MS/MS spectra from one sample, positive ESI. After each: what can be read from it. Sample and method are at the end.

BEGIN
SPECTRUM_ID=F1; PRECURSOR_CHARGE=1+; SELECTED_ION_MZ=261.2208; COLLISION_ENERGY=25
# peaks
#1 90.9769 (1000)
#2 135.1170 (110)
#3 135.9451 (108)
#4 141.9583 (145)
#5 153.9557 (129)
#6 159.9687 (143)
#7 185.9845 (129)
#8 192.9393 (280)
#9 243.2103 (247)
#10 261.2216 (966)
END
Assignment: Composition C18H29O+; not identified further. May be an in-source fragment. Much of the strong signal is not assigned to this ion. tR 21.5 min.

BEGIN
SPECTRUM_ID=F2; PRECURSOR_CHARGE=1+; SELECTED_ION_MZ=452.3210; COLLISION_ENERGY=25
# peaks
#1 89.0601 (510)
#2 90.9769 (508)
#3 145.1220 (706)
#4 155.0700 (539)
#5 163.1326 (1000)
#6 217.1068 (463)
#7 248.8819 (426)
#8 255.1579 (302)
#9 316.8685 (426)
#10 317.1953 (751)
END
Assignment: [M+NH4]+ of C22H42O8; probably Bis[2-(2-butoxyethoxy)ethyl] hexandioate, CCCCOCCOCCOC(=O)CCCCC(=O)OCCOCCOCCCC or a near isomer. Much of the strong signal is not assigned to this ion. tR 21.5 min.

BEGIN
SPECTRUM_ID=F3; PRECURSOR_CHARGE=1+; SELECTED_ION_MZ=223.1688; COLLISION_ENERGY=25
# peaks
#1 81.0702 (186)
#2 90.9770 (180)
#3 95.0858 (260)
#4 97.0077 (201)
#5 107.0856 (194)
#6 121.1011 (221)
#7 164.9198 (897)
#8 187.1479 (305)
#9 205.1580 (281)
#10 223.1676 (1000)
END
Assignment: Precursor loses H2O to 205.1580, 2 H2O to 187.1479. Low-mass fragments fit 121.1011 C9H13+, 107.0856 C8H11+, 95.0858 C7H11+, 81.0702 C6H9+. tR 21.5 min.

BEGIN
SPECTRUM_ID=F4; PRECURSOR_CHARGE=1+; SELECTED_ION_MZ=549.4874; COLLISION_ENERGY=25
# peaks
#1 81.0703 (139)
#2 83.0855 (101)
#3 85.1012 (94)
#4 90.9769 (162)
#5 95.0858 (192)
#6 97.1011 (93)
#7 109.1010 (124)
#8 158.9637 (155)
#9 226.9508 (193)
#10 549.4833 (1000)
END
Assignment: Low-mass fragments fit 109.1010 C8H13+, 97.1011 C7H13+, 95.0858 C7H11+, 85.1012 C6H13+, 83.0855 C6H11+, 81.0703 C6H9+. tR 21.6 min.

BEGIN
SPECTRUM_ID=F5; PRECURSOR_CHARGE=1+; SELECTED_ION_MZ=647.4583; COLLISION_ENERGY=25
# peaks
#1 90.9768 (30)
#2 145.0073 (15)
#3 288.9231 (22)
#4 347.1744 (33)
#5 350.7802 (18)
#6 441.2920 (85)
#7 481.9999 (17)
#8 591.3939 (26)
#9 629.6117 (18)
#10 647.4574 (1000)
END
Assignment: Tentative composition C42H64O3P+. A better scan would help confirm this. tR 21.6 min.

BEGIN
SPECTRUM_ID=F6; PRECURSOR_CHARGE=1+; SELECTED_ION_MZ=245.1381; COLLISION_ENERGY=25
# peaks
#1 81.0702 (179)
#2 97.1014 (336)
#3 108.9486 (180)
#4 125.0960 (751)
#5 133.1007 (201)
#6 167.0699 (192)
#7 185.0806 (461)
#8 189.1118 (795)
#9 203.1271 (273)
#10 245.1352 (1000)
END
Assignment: Precursor loses C2H2O to 203.1271. Ranked ion formulas (unconfirmed): C12H21O5+ (score 0.90, explains 62%). The first would be C12H20O5 as [M+H]+. If C12H21O5+: fragment formulas: 203.1271 C10H19O4+, 189.1118 C9H17O4+, 185.0806 C9H13O4+, 167.0699 C9H11O3+, 133.1007 C10H13+, 125.0960 C8H13O+, 97.1014 C7H13+, 81.0702 C6H9+. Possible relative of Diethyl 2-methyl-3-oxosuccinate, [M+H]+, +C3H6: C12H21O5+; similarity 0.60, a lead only. tR 21.6 min.

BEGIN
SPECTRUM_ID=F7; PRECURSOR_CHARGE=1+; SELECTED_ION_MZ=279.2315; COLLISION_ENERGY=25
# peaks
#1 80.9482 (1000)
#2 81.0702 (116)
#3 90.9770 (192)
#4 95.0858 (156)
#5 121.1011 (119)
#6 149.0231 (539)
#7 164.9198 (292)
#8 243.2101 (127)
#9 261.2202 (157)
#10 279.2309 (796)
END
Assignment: Composition C18H31O2+; not identified further. The spectrum may be mixed. tR 21.6 min.

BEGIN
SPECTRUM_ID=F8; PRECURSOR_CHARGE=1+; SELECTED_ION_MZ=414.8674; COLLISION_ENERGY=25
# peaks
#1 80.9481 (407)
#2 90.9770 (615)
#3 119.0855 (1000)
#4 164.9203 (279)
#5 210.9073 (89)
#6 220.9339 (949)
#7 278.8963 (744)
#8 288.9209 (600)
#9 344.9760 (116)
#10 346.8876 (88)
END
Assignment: Likely inorganic or metal-containing ion. Confidence 0.80. tR 21.6 min.

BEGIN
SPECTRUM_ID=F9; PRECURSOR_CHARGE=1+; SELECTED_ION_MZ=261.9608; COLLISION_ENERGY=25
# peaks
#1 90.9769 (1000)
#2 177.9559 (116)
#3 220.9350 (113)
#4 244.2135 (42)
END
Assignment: Likely inorganic or metal-containing ion. Confidence 0.80. tR 21.6 min.

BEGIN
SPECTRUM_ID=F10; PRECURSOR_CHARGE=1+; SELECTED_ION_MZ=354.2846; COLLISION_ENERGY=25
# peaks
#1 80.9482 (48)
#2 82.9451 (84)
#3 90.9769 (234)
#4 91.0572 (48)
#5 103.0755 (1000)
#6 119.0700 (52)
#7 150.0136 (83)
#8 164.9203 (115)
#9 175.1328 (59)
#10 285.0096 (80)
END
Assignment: Tentative composition C17H40NO6+. Confidence 0.67. tR 21.6 min.
Possible structures for C17H36O6 [M+NH4]+ (probability): CCCCOCCOCCOCOCCOCCOCCCC 0.33 | none of these 0.67
Assigned peaks: m/z 175.1328 C9H19O3+ (C8H21NO3 lost) | m/z 119.0700 C5H11O3+ | m/z 103.0755 C5H11O2+

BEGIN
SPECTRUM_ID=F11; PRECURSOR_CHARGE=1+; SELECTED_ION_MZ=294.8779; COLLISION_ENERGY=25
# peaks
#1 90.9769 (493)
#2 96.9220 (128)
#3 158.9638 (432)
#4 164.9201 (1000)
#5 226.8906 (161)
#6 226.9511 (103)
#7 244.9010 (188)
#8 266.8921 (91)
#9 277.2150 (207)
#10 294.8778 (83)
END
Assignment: Likely inorganic or metal-containing ion. Confidence 0.80. The spectrum may be mixed. tR 21.6 min.

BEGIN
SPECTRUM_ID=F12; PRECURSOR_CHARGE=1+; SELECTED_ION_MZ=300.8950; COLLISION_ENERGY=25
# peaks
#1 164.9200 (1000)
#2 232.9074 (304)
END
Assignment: Likely inorganic or metal-containing ion. Confidence 0.80. tR 21.6 min.

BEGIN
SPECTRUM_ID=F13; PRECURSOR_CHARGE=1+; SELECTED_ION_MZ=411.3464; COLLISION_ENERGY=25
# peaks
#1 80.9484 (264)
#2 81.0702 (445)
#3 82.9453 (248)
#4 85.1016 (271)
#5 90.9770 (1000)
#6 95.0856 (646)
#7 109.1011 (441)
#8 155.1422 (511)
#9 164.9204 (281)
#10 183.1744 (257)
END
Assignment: Low-mass fragments fit 109.1011 C8H13+, 95.0856 C7H11+, 85.1016 C6H13+, 81.0702 C6H9+. tR 21.6 min.

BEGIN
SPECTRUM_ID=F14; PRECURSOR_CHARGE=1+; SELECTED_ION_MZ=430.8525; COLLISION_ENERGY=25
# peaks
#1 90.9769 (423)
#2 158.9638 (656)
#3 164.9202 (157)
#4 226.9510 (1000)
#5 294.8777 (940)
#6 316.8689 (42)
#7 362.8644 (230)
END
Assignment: Likely inorganic or metal-containing ion. Confidence 0.80. The spectrum may be mixed. tR 21.7 min.

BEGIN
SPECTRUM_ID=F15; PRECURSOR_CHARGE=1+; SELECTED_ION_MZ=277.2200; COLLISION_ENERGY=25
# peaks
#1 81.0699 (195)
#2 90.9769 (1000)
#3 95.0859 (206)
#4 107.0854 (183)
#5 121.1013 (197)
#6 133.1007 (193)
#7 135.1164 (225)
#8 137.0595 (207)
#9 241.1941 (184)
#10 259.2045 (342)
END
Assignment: No annotation. tR 21.7 min.

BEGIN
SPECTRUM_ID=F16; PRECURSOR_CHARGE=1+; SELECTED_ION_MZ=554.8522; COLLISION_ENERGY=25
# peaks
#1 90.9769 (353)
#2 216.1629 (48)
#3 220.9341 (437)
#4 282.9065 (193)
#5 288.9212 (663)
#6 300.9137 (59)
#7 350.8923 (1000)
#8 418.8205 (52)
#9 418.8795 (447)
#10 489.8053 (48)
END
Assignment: Likely inorganic or metal-containing ion. Confidence 0.80. tR 21.7 min.

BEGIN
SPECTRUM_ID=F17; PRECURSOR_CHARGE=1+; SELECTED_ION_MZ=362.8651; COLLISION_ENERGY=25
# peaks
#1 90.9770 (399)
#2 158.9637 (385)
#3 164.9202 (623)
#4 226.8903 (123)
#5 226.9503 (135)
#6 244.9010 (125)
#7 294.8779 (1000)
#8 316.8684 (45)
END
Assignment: Likely inorganic or metal-containing ion. Confidence 0.80. tR 21.7 min.

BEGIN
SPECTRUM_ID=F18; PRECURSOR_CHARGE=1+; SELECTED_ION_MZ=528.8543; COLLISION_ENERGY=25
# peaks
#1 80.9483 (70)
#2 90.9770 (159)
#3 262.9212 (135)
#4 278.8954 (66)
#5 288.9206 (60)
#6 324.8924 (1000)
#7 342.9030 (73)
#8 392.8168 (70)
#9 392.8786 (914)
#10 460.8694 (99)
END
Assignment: Likely inorganic or metal-containing ion. Confidence 0.80. tR 21.7 min.

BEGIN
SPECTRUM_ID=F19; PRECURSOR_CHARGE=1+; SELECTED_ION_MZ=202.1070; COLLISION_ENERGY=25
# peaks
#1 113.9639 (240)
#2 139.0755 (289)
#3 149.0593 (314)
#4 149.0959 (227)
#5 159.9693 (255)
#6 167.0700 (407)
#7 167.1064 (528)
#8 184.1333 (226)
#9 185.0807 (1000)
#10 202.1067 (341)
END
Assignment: Composition C9H16NO4+; not identified further. tR 21.7 min.

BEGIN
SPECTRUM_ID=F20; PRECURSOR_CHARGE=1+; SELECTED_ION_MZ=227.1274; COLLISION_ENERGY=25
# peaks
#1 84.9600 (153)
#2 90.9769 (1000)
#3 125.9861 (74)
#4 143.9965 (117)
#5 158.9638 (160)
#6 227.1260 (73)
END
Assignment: Composition C12H19O4+; not identified further. May be an in-source fragment. Much of the strong signal is not assigned to this ion. The spectrum may be mixed. tR 21.7 min.

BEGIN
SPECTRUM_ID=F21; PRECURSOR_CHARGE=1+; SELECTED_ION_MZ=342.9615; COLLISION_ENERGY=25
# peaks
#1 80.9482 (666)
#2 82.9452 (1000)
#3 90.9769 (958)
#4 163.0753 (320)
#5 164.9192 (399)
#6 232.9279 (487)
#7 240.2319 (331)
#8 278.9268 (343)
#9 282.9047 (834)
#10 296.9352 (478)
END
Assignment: Likely inorganic or metal-containing ion. Confidence 0.80. tR 21.8 min.

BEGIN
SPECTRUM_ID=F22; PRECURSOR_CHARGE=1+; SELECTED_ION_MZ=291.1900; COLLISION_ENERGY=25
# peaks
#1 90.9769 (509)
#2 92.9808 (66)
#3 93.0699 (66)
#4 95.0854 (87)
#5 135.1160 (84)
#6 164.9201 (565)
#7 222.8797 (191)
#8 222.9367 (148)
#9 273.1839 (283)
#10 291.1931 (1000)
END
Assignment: Low-mass fragments fit 95.0854 C7H11+, 93.0699 C7H9+. tR 21.8 min.

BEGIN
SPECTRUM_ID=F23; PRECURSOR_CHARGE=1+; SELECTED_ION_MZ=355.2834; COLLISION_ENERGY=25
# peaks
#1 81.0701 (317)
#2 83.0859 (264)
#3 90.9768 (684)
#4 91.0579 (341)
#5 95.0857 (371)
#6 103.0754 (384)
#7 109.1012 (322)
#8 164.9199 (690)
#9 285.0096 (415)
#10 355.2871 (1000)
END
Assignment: Low-mass fragments fit 109.1012 C8H13+, 103.0754 C5H11O2+, 95.0857 C7H11+, 83.0859 C6H11+, 81.0701 C6H9+. The spectrum may be mixed. tR 21.8 min.

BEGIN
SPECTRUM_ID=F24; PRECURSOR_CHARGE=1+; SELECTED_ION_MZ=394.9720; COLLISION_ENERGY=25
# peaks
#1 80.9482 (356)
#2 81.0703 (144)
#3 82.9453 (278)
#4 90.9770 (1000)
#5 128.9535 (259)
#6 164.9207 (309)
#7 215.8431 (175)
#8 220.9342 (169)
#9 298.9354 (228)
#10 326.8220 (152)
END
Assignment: Likely inorganic or metal-containing ion. Confidence 0.80. tR 21.8 min.

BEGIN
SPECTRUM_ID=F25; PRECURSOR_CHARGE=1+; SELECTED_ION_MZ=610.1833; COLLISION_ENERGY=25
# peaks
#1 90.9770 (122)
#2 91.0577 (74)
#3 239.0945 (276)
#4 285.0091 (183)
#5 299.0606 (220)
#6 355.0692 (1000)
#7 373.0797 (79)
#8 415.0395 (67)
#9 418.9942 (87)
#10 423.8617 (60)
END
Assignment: Likely siloxane background ion. Confidence 0.95. tR 21.8 min.

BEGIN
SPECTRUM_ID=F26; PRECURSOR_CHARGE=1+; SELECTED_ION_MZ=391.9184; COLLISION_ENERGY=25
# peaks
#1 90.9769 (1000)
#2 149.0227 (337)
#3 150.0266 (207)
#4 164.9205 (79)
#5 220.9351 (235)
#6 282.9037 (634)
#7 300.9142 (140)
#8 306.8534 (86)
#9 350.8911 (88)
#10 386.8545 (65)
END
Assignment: Likely inorganic or metal-containing ion. Confidence 0.80. tR 21.9 min.

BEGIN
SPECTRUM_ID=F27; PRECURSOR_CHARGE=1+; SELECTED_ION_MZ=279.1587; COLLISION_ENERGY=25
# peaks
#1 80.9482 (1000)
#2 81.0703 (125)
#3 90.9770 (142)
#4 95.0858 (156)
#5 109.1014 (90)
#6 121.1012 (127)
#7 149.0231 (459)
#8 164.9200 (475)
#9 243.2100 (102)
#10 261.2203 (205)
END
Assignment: Tentative composition C16H23O4+. The spectrum may be mixed. tR 21.9 min.

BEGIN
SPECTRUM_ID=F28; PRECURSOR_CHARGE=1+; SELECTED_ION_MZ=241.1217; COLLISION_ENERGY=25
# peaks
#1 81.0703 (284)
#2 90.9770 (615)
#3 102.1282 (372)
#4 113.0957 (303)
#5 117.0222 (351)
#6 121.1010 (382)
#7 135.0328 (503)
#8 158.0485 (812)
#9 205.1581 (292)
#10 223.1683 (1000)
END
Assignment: Low-mass fragments fit 121.1010 C9H13+, 102.1282 C6H16N+, 81.0703 C6H9+. The spectrum may be mixed. tR 21.9 min.

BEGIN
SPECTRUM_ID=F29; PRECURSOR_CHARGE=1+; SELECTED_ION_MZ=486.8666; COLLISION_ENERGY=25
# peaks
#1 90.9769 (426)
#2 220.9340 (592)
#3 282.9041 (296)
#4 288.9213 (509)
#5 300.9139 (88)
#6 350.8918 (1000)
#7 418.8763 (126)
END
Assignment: Likely inorganic or metal-containing ion. Confidence 0.80. tR 21.9 min.

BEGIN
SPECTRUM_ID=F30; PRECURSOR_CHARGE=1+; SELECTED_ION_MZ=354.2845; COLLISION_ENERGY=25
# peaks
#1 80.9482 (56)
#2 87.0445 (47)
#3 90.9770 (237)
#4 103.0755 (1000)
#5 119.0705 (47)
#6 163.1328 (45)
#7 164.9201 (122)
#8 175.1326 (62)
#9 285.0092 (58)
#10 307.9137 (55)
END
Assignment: Tentative composition C17H40NO6+. Confidence 0.67. tR 21.9 min.
Possible structures for C17H36O6 [M+NH4]+ (probability): CCCCOCCOCCOCOCCOCCOCCCC 0.33 | none of these 0.67
Assigned peaks: m/z 175.1326 C9H19O3+ (C8H21NO3 lost) | m/z 163.1328 C8H19O3+ (C9H21NO3 lost) | m/z 119.0705 C5H11O3+ | m/z 103.0755 C5H11O2+ | m/z 87.0445 C4H7O2+

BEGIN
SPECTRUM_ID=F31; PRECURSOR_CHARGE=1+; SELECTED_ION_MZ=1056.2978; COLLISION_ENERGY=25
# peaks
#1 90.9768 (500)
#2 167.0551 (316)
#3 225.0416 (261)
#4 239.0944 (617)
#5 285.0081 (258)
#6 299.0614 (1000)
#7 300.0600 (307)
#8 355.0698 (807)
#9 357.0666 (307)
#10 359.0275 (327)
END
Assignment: Likely siloxane background ion. Confidence 0.95. tR 21.9 min.

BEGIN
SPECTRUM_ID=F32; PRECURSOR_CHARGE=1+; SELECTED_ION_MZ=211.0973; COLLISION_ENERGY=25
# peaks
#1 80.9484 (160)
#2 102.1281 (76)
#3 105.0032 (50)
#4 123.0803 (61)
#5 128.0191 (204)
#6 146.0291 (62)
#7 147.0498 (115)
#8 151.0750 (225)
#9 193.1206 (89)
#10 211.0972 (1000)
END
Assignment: Tentative composition C11H15O4+. The spectrum may be mixed. tR 22.0 min.

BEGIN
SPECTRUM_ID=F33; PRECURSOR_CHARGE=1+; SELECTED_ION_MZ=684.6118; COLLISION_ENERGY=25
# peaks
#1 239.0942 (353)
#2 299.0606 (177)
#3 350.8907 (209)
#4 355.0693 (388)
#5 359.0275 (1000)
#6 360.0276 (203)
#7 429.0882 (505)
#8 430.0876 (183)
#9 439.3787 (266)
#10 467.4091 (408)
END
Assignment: Likely siloxane background ion. Confidence 0.95. The spectrum may be mixed. tR 22.0 min.

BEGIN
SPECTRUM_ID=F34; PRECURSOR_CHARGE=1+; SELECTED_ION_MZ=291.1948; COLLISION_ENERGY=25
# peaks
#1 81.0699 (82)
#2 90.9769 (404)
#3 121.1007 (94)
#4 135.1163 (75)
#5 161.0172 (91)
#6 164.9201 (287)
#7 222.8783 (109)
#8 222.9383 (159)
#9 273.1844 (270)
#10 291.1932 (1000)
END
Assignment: Precursor loses H2O to 273.1844. Low-mass fragments fit 121.1007 C9H13+, 81.0699 C6H9+. tR 22.0 min.

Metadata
Organism: Homo sapiens
MS platform: ABI Sciex 6600 TripleTOF
Run details: material: Cultured cells; strain: PLC/PRF/5 (PLC) hepatocellular carcinoma cell line; genotype: wild type; chromatography: HILIC; ACQUITY UPLC BEH Amide (100 x 2.1mm,1.7um)
Study: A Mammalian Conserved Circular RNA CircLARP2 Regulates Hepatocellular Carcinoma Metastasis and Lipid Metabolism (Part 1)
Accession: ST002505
